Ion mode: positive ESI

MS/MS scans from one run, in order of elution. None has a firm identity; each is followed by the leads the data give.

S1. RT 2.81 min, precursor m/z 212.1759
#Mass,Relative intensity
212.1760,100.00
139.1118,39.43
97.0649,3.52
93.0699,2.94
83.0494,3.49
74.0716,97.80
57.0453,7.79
Ion C11H22N3O+, likely [M+H]+ of C11H21N3O; structure open. (p = 0.84).
Fragment ions: 212.1760 C11H22N3O+ precursor; 139.1118 C9H15O+ loss of C2H7N3; 57.0453 C2H5N2+

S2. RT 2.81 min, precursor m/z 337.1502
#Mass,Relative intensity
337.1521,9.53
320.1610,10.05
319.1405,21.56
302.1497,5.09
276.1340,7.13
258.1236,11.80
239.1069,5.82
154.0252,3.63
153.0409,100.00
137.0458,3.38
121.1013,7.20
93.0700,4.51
Precursor loses H2O to 319.1405. Formula candidates: C15H21N4O5+ (79% of fragment height). The first would be C15H20N4O5 as [M+H]+. Under C15H21N4O5+: fragment formulas: 319.1405 C15H19N4O4+, 276.1340 C14H18N3O3+, 258.1236 C14H16N3O2+, 153.0409 C5H5N4O2+, 121.1013 C9H13+, 93.0700 C7H9+. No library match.

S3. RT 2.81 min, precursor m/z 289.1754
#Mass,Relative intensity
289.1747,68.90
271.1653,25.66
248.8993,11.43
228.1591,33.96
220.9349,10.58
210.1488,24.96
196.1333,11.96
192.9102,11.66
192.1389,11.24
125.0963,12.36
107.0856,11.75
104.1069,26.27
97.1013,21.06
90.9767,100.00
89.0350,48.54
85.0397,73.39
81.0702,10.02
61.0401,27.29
Composition C13H25N2O5+; not identified further. This ion alone may not settle the call. (p = 0.94).
Fragment ions: 289.1747 C13H25N2O5+ precursor; 271.1653 C13H23N2O4+ loss of H2O; 228.1591 C12H22NO3+ loss of CH3NO2; 210.1488 C12H20NO2+ loss of CH5NO3; 196.1333 C11H18NO2+ loss of C2H7NO3; 192.1389 C12H18NO+ loss of CH7NO4; 125.0963 C8H13O+; 107.0856 C8H11+; 104.1069 C5H14NO+; 97.1013 C7H13+; 89.0350 C2H5N2O2+; 85.0397 C3H5N2O+; 81.0702 C6H9+

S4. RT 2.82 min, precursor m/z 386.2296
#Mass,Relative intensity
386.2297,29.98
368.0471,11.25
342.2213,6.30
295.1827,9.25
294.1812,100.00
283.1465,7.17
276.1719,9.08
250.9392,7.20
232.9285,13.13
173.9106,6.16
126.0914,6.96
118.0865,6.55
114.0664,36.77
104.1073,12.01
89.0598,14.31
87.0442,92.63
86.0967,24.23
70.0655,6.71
Fragments with one fitting formula: 118.0865 C5H12NO2+, 104.1073 C5H14NO+, 89.0598 C4H9O2+, 87.0442 C4H7O2+, 86.0967 C5H12N+, 70.0655 C4H8N+. No formula scored well. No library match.

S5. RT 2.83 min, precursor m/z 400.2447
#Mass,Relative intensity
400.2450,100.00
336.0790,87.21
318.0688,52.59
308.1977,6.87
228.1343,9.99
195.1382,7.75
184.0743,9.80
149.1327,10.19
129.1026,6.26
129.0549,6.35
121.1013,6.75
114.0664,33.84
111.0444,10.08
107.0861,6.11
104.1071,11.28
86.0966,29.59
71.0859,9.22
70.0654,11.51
Fragments with one fitting formula: 149.1327 C11H17+, 129.1026 C6H13N2O+, 129.0549 C6H9O3+, 121.1013 C9H13+, 111.0444 C6H7O2+, 107.0861 C8H11+, 104.1071 C5H14NO+, 86.0966 C5H12N+, 71.0859 C5H11+, 70.0654 C4H8N+. No formula scored well. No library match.

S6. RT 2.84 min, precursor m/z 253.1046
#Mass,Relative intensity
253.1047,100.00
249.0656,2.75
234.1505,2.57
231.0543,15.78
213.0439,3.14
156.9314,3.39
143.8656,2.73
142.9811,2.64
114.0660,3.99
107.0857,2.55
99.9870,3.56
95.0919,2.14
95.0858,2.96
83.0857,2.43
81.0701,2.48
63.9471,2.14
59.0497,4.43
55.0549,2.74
Composition C11H18NaO5+; not identified further. This ion alone may not settle the call.

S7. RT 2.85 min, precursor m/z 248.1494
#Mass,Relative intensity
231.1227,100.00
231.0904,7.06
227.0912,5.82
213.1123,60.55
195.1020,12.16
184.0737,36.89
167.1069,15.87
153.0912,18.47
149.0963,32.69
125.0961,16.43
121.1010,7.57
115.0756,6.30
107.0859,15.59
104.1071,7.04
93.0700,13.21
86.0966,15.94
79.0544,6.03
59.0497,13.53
Precursor loses NH3 to 231.1227, H2O + NH3 to 213.1123, C6H10O5 to 86.0966. Fragments with one fitting formula: 115.0756 C6H11O2+, 104.1071 C5H14NO+, 86.0966 C5H12N+, 59.0497 C3H7O+. No formula scored well. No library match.

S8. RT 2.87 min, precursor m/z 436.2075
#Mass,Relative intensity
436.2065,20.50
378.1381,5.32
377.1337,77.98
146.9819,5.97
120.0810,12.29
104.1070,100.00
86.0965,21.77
Tentatively the lipid LPC 9:0;O (C17H36NO8P, [M+Na]+). (p = 0.88).
Fragment ions: 436.2065 C17H36NNaO8P+ precursor; 377.1337 C14H27NaO8P+ loss of C3H9N; 146.9819 C2H5NaO4P+; 120.0810 C8H10N+; 104.1070 C5H14NO+; 86.0965 C5H12N+

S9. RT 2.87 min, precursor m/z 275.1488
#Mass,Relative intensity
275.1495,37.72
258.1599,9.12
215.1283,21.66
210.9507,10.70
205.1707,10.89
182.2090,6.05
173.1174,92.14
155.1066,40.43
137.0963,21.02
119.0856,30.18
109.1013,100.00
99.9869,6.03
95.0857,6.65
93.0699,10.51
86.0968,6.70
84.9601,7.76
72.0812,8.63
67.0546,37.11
Best ion formula, uncertain: C13H23O6+. (p = 0.88).
Fragment ions: 275.1495 C13H23O6+ precursor; 215.1283 C11H19O4+ loss of C2H4O2; 173.1174 C9H17O3+; 155.1066 C9H15O2+; 137.0963 C9H13O+; 119.0856 C9H11+; 109.1013 C8H13+; 95.0857 C7H11+; 93.0699 C7H9+; 67.0546 C5H7+

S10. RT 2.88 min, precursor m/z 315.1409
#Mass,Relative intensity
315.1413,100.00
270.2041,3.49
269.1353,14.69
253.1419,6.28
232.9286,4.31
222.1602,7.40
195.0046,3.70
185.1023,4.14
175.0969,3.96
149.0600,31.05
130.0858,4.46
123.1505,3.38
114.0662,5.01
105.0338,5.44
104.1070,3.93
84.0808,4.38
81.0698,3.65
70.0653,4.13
Precursor loses CH2O2 to 269.1353. Formula candidates: C11H19N6O5+ (70% of fragment height). The first would be C11H18N6O5 as [M+H]+. Under C11H19N6O5+: peaks explained: 269.1353 C10H17N6O3+, 253.1419 C10H17N6O2+, 130.0858 C6H12NO2+, 114.0662 C4H8N3O+, 105.0338 C7H5O+, 104.1070 C5H14NO+, 84.0808 C5H10N+, 81.0698 C6H9+, 70.0653 C4H8N+. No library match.

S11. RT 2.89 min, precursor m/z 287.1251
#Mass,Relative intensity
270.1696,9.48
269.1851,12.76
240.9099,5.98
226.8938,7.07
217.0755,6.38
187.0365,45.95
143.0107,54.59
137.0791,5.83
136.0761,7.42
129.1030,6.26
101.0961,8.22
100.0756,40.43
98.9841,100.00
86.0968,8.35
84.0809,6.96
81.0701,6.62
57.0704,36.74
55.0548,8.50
Best ion formula, uncertain: C10H24O7P+. (p = 0.56).
Candidates for C10H23O7P [M+H]+, with the chance of each: butyl 2-[2-(2-hydroxyethoxy)ethoxy]ethyl hydrogen phosphate, CCCCOP(=O)(O)OCCOCCOCCO (0.14); not listed (0.86)
Fragment ions: 187.0365 C4H12O6P+; 143.0107 C2H8O5P+; 101.0961 C6H13O+; 98.9841 H4O4P+; 81.0701 C6H9+; 57.0704 C4H9+; 55.0548 C4H7+

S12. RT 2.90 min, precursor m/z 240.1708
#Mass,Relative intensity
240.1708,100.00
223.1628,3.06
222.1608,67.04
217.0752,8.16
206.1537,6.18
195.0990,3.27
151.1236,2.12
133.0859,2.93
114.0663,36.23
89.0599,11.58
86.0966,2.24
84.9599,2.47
Ion C12H22N3O2+, likely [M+H]+ of C12H21N3O2; structure open. (p = 0.90).
Fragment ions: 240.1708 C12H22N3O2+ precursor; 222.1608 C12H20N3O+ loss of H2O; 114.0663 C4H8N3O+

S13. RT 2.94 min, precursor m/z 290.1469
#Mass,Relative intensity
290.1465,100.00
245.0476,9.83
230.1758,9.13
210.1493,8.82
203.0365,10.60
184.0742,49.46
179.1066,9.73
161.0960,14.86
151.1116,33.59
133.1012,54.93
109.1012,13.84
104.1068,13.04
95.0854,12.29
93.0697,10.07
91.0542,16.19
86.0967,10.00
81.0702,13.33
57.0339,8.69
Fragments with one fitting formula: 133.1012 C10H13+, 109.1012 C8H13+, 104.1068 C5H14NO+, 95.0854 C7H11+, 93.0697 C7H9+, 91.0542 C7H7+, 86.0967 C5H12N+, 81.0702 C6H9+, 57.0339 C3H5O+. No formula scored well. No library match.

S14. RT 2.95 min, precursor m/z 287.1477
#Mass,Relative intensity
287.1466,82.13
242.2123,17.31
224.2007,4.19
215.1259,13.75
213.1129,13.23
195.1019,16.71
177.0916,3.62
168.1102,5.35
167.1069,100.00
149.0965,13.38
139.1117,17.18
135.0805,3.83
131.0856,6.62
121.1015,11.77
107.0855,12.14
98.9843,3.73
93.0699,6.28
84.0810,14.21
Precursor loses C6H12O6 to 107.0855. Fragments with one fitting formula: 149.0965 C10H13O+, 131.0856 C10H11+, 121.1015 C9H13+, 107.0855 C8H11+, 93.0699 C7H9+, 84.0810 C5H10N+. No formula scored well. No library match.

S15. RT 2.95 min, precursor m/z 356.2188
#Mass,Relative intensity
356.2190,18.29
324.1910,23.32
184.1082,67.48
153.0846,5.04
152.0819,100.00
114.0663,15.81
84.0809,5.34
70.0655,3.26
Fragments with one fitting formula: 152.0819 C7H10N3O+, 84.0809 C5H10N+. No formula scored well. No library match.

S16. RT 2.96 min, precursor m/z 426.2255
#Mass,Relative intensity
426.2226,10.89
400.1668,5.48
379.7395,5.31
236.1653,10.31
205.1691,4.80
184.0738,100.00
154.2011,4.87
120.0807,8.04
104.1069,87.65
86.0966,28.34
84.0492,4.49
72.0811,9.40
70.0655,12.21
Tentatively the lipid LPC 10:1;O (C18H36NO8P, [M+H]+). (p = 0.57).
Fragment ions: 426.2226 C18H37NO8P+ precursor; 184.0738 C5H15NO4P+; 120.0807 C8H10N+; 104.1069 C5H14NO+; 86.0966 C5H12N+; 72.0811 C4H10N+; 70.0655 C4H8N+

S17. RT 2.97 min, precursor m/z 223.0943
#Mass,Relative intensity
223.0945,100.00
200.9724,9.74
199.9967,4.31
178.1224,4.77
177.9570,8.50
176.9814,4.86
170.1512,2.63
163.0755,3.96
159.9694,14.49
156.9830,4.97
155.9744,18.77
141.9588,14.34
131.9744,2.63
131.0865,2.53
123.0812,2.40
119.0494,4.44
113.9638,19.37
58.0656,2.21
Composition C10H16NaO4+; not identified further. This ion alone may not settle the call.

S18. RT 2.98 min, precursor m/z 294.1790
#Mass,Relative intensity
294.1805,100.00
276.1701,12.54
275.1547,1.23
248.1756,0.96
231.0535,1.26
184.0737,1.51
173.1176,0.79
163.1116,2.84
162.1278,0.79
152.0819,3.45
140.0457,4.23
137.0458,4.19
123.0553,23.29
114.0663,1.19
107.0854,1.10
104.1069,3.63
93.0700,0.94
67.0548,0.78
Fragments with one fitting formula: 104.1069 C5H14NO+. No formula scored well. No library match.

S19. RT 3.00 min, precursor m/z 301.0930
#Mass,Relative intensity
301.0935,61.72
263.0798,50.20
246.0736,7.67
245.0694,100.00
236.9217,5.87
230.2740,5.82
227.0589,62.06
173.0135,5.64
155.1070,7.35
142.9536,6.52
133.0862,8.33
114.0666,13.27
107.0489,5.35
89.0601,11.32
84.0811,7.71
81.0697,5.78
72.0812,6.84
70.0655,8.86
Likely metal adduct ion. (p = 0.64)

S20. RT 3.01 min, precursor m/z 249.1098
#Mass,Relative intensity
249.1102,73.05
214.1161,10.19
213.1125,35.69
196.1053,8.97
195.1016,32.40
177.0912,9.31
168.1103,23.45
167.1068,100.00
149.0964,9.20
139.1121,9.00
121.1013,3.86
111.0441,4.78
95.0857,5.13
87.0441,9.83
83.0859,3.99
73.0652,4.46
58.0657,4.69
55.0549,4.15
Fragments with one fitting formula: 149.0964 C10H13O+, 139.1121 C9H15O+, 95.0857 C7H11+, 87.0441 C4H7O2+. No formula scored well. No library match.

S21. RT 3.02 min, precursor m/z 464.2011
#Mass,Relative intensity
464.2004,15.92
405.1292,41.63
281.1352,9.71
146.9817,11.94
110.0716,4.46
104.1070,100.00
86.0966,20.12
Ion C18H36NNaO9P+, likely [M+Na]+ of C18H36NO9P; structure open. This ion alone may not settle the call. (p = 0.85).
Fragment ions: 464.2004 C18H36NNaO9P+ precursor; 405.1292 C15H27NaO9P+ loss of C3H9N; 281.1352 C13H22NaO5+; 146.9817 C2H5NaO4P+; 104.1070 C5H14NO+; 86.0966 C5H12N+

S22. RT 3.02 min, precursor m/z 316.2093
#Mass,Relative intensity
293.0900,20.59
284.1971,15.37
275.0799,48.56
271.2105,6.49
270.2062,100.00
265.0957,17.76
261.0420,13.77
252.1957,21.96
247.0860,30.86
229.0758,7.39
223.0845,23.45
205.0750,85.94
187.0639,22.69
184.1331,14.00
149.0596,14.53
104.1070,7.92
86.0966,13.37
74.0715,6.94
Fragments with one fitting formula: 104.1070 C5H14NO+, 86.0966 C5H12N+, 74.0715 C2H8N3+. No formula scored well. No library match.

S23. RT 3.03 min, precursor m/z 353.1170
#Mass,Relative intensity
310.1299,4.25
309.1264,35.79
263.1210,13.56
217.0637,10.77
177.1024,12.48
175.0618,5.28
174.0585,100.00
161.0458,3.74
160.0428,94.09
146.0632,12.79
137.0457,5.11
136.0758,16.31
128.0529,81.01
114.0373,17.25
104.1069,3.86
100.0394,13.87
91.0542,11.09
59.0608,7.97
Tentatively Benzylpenicilloic acid, CC1(C)SC(C(NC(=O)Cc2ccccc2)C(=O)O)NC1C(=O)O (C16H20N2O5S, [M+H]+). (p = 0.69).
Candidates for C16H20N2O5S [M+H]+, with the chance of each: Benzylpenicilloic acid, CC1(C)SC(C(NC(=O)Cc2ccccc2)C(=O)O)NC1C(=O)O (0.69); CC1(C)C(C(=O)O)N2C(=O)C(NC(=O)Cc3ccccc3)C2[SH]1O (0.07); not listed (0.24)
Fragment ions: 309.1264 C15H21N2O3S+ loss of CO2; 263.1210 C14H19N2OS+ loss of C2H2O4; 217.0637 C8H13N2O3S+; 177.1024 C10H13N2O+; 174.0585 C7H12NO2S+; 160.0428 C6H10NO2S+; 146.0632 C6H12NOS+; 136.0758 C8H10NO+; 128.0529 C6H10NS+; 114.0373 C5H8NS+; 100.0394 C4H6NO2+; 91.0542 C7H7+; 59.0608 C2H7N2+

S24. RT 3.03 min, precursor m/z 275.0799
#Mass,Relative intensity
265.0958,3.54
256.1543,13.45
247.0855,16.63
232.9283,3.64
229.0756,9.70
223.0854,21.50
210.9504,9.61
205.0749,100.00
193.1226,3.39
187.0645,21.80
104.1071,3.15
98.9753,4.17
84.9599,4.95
Probably not a sample metabolite as such: calcium adduct ion, CaC10H19O6+. (p = 0.88)

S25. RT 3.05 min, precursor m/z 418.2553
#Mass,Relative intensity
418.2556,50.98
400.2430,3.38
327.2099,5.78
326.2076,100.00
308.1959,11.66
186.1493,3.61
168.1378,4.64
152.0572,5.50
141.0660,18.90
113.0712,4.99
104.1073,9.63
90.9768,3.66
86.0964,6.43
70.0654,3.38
Fragments with one fitting formula: 141.0660 C6H9N2O2+, 104.1073 C5H14NO+, 86.0964 C5H12N+. Formula candidates: C19H36N3O7+ (85% of fragment height). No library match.
